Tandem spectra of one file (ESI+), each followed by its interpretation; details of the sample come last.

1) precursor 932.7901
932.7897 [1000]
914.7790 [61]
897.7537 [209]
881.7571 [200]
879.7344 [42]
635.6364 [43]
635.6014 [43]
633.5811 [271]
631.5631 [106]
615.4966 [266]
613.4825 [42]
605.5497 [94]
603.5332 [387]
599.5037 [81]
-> Ion formula probably C57H106NO8+. It comes off at 11.5 min.
Annotated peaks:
  599.5037 C39H67O4+
  603.5332 C39H71O4+
  605.5497 C39H73O4+
  615.4966 C39H67O5+
  633.5811 C41H77O4+
  635.6364 C42H83O3+
  897.7537 C57H101O7+ (H2O + NH3 lost)
  914.7790 C57H104NO7+ (H2O lost)
  932.7897 C57H106NO8+ precursor

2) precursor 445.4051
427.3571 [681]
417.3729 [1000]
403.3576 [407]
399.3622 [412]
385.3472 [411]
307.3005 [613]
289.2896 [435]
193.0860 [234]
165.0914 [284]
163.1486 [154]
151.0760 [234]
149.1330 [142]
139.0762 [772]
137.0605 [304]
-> Ion formula probably C30H53O2+. It comes off at 11.1 min.
Annotated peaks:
  137.0605 C8H9O2+
  139.0762 C8H11O2+
  149.1330 C11H17+
  151.0760 C9H11O2+
  163.1486 C12H19+
  165.0914 C10H13O2+
  289.2896 C21H37+
  307.3005 C21H39O+
  385.3472 C27H45O+ (C3H8O lost)
  399.3622 C28H47O+ (C2H6O lost)
  403.3576 C27H47O2+ (C3H6 lost)
  417.3729 C28H49O2+ (C2H4 lost)

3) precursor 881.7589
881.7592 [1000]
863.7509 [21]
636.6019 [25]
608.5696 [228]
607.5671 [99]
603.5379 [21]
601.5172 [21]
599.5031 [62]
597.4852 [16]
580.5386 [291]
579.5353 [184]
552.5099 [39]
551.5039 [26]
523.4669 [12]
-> Composition C57H101O6+; not identified further. Another ion of the same compound would help confirm this. It comes off at 11.0 min.

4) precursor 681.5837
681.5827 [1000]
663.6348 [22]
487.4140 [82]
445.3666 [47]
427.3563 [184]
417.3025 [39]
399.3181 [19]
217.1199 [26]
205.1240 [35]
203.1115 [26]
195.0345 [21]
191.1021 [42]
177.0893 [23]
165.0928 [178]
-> Ion formula probably C45H77O4+. It comes off at 11.3 min.
Annotated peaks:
  205.1240 C13H17O2+
  417.3025 C26H41O4+
  427.3563 C29H47O2+
  445.3666 C29H49O3+
  487.4140 C32H55O3+
  681.5827 C45H77O4+ precursor

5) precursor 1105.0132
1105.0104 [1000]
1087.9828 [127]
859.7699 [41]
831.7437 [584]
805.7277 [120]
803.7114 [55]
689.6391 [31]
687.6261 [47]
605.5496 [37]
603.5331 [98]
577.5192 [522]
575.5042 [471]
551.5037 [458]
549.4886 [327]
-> [M+NH4]+ of C69H130O8: CCCCCCCCC=CCCCCCCCC(=O)OC(CCCCCCCCC)CCCCCC(=O)OCC(COC(=O)CCCCCCCCCCCCCCC)OC(=O)CCCCCCCCCCCCCCC, or an isomer much like it. It comes off at 11.2 min.

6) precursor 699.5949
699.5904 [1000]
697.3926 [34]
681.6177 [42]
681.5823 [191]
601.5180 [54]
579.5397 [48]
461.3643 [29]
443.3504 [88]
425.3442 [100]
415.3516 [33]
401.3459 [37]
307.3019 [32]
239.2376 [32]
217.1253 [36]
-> Ion formula probably C45H79O5+. It comes off at 11.6 min.
Ranked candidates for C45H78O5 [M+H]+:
  CCCCCCCCCCCCCCCOC(=O)C12CCC(C)(C)CC1C1=CCC3C4(C)C(O)C(O)C(O)C(C)(C)C4CCC3(C)C1(C)CC2 14%
  CCCCCCCCCCCCCCCOC(=O)C1(C)CCC2(C)CCC3(C)C(=CCC4C5(C)C(O)C(O)C(O)C(C)(C)C5CCC43C)C2C1 7%
  CCCCCCCCCCCCCCCOC(=O)C12CCC(C)C(C)C1C1=CCC3C4(C)C(O)C(O)C(O)C(C)(C)C4CCC3(C)C1(C)CC2 6%
  something else 73%
Annotated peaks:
  239.2376 C16H31O+
  307.3019 C21H39O+
  425.3442 C29H45O2+
  443.3504 C29H47O3+
  461.3643 C29H49O4+
  601.5180 C39H69O4+ (C6H10O lost)
  681.5823 C45H77O4+ (H2O lost)
  699.5904 C45H79O5+ precursor

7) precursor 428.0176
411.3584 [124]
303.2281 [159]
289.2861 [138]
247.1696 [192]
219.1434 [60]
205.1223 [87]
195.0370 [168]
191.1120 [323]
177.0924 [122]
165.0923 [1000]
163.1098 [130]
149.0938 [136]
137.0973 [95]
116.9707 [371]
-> Small ions: 165.0923 C10H13O2+, 137.0973 C9H13O+. It comes off at 11.4 min.

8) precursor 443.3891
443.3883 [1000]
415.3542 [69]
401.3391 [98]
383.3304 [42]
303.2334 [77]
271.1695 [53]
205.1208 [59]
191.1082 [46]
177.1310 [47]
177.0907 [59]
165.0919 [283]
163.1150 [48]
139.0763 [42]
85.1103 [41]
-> Ion formula probably C30H51O2+. It comes off at 11.5 min.

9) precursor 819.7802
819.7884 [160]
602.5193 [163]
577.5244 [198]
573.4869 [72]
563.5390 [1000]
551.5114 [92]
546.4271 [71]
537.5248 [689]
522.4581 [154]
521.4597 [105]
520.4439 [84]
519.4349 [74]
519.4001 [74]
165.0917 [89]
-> Ion formula probably C53H103O5+. It comes off at 11.0 min.
Annotated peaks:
  165.0917 C10H13O2+
  521.4597 C33H61O4+
  537.5248 C35H69O3+
  563.5390 C37H71O3+
  819.7884 C53H103O5+ precursor

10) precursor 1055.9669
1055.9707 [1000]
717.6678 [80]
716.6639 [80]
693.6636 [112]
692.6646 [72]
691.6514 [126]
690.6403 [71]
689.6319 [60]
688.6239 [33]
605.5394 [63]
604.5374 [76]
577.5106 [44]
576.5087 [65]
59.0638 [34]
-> Ion formula probably C67H127N2O6+. Another ion of the same compound would help confirm this. It comes off at 11.6 min.
Annotated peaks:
  605.5394 C38H71NO4+•
  688.6239 C44H82NO4+
  689.6319 C44H83NO4+•
  690.6403 C44H84NO4+
  717.6678 C46H87NO4+•
  1055.9707 C67H127N2O6+ precursor

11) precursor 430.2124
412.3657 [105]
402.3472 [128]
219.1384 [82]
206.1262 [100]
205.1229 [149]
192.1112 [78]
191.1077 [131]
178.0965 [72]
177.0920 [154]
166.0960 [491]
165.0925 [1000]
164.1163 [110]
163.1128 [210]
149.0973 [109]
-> Small ions: 163.1128 C11H15O+, 149.0973 C10H13O+. It comes off at 11.5 min.

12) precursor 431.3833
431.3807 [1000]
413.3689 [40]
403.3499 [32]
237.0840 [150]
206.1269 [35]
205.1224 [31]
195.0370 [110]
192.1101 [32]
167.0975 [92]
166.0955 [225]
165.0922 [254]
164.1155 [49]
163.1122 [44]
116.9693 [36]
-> Small ions: 165.0922 C10H13O2+. It comes off at 11.3 min.

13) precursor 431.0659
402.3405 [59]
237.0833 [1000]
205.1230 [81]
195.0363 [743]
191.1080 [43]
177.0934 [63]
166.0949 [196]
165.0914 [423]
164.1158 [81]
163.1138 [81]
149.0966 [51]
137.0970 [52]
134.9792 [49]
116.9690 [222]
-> Small ions: 149.0966 C10H13O+, 137.0970 C9H13O+. It comes off at 11.5 min.

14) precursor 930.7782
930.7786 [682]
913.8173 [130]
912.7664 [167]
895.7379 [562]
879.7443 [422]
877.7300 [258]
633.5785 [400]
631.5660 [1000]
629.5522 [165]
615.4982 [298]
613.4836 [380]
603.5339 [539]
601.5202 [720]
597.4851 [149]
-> Ion formula probably C57H104NO8+. It comes off at 11.3 min.
Annotated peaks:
  597.4851 C39H65O4+
  601.5202 C39H69O4+
  603.5339 C39H71O4+
  613.4836 C39H65O5+
  615.4982 C39H67O5+
  629.5522 C41H73O4+
  631.5660 C41H75O4+
  877.7300 C57H97O6+ (2 H2O + NH3 lost)
  895.7379 C57H99O7+ (H2O + NH3 lost)
  912.7664 C57H102NO7+ (H2O lost)
  930.7786 C57H104NO8+ precursor

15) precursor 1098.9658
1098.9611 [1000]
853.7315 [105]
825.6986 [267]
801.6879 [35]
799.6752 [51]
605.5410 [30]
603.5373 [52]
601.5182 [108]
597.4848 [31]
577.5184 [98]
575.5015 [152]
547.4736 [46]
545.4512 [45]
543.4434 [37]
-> Ion formula probably C69H128NO8+. It comes off at 10.9 min.

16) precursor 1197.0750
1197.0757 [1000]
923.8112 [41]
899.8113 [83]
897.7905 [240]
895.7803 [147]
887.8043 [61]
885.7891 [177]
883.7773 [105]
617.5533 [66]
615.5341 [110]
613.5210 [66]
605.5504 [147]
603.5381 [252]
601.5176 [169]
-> Ion formula probably C76H142NO8+. It comes off at 11.5 min.

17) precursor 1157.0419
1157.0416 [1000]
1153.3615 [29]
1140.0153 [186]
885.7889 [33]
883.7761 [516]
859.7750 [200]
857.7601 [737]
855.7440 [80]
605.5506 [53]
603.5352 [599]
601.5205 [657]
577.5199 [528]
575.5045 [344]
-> Likely formula C73H134O8 ([M+NH4]+, ion C73H138NO8+). It comes off at 11.2 min.

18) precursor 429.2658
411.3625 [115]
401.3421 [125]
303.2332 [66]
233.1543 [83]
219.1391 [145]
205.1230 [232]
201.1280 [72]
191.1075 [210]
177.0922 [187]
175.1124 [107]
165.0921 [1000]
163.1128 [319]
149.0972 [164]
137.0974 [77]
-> Small ions: 165.0921 C10H13O2+, 163.1128 C11H15O+, 149.0972 C10H13O+, 137.0974 C9H13O+. Ranked ion formulas (unconfirmed): C26H37O5+ (score 0.21, explains 87%). It comes off at 11.3 min.

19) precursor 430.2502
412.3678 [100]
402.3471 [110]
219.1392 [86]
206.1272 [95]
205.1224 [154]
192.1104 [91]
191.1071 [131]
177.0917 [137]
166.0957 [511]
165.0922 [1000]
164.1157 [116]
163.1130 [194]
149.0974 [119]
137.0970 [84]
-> Small ions: 165.0922 C10H13O2+, 163.1130 C11H15O+, 137.0970 C9H13O+. It comes off at 11.3 min.

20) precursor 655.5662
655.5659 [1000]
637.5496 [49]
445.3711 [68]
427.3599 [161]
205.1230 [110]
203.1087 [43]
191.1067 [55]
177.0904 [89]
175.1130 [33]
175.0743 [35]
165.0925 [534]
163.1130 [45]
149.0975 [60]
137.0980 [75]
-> Composition C43H75O4+; not identified further. It comes off at 11.3 min.

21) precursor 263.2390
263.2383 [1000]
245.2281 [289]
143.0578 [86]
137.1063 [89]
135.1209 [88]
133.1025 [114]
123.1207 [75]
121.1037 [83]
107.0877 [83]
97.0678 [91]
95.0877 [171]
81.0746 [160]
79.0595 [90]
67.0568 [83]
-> Neutral losses: H2O to 245.2281. It comes off at 11.5 min.

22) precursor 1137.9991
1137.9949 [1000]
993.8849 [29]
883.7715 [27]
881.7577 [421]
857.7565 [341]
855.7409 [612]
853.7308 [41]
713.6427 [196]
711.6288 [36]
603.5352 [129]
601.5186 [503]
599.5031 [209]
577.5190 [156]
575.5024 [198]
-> Ion formula probably C73H133O8+. It comes off at 11.1 min.
Ranked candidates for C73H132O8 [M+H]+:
  CCCCCC=CCC=CCCCCCCCC(=O)OCC(COC(=O)CCCCCCCC=CCC=CCCCCC)OC(=O)CCCCCC(CCCCCCCCCCC)OC(=O)CCCCCCCCCCCCCCC 7%
  CCCCCC=CCC=CCCCCCCCC(=O)OCC(COC(=O)CCCCCCCC=CCC=CCCCCC)OC(=O)CCCC(CCCCCCCCCCCCC)OC(=O)CCCCCCCCCCCCCCC 6%
  CCCCCC=CCC=CCCCCCCCC(=O)OCC(COC(=O)CCCC(CCCCCCCCCCCCC)OC(=O)CCCCCCCCCCCCCCC)OC(=O)CCCCCCCC=CCC=CCCCCC 4%
  something else 83%
Annotated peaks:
  711.6288 C47H83O4+
  713.6427 C47H85O4+
  853.7308 C55H97O6+
  855.7409 C55H99O6+
  857.7565 C55H101O6+
  881.7577 C57H101O6+
  883.7715 C57H103O6+
  993.8849 C65H117O6+
  1137.9949 C73H133O8+ precursor

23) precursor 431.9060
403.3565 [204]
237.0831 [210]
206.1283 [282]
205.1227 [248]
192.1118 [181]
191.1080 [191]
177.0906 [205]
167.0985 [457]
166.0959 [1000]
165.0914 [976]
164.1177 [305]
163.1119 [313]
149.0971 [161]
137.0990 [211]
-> Small ions: 149.0971 C10H13O+. It comes off at 11.5 min.

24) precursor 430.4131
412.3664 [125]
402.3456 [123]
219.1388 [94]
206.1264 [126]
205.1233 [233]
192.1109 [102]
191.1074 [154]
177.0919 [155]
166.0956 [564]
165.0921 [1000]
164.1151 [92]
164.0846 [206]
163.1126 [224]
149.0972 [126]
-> Small ions: 165.0921 C10H13O2+, 163.1126 C11H15O+, 149.0972 C10H13O+. It comes off at 11.0 min.

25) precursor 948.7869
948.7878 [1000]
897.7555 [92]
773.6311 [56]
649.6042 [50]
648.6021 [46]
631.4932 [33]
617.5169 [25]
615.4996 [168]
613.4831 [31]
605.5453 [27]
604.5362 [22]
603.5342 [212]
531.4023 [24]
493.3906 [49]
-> Ion formula probably C57H106NO9+. It comes off at 11.1 min.
Annotated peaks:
  493.3906 C30H53O5+
  531.4023 C33H55O5+
  603.5342 C39H71O4+
  615.4996 C39H67O5+
  617.5169 C39H69O5+
  631.4932 C39H67O6+
  773.6311 C48H85O7+
  948.7878 C57H106NO9+ precursor

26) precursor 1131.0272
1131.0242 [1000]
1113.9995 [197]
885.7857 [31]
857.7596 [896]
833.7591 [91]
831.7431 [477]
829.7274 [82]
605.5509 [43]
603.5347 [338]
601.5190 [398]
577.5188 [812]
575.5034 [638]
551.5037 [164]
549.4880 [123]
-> Likely formula C71H132O8 ([M+NH4]+, ion C71H136NO8+). It comes off at 11.2 min.

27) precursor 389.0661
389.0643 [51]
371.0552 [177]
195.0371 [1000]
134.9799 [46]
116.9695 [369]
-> Possibly a dimer of the ion at 195.0371. Neutral losses: H2O to 371.0552. Ranked ion formulas (unconfirmed): C19H13F3N2O2P+ (score 0.80, explains 96%). The first would be C19H12F3N2O2P as [M+H]+. It comes off at 11.4 min.

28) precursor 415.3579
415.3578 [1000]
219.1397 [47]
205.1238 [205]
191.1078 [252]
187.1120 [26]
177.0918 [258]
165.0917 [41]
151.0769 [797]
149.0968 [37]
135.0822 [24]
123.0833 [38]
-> Composition C28H47O2+; not identified further. It comes off at 11.0 min.

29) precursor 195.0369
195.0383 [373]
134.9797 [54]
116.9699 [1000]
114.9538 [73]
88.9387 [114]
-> Likely inorganic or metal-containing ion. It comes off at 11.4 min.

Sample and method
Source given for the study: Homo sapiens/Rattus norvegicus
Run details: method: QTOF positive mode
Study: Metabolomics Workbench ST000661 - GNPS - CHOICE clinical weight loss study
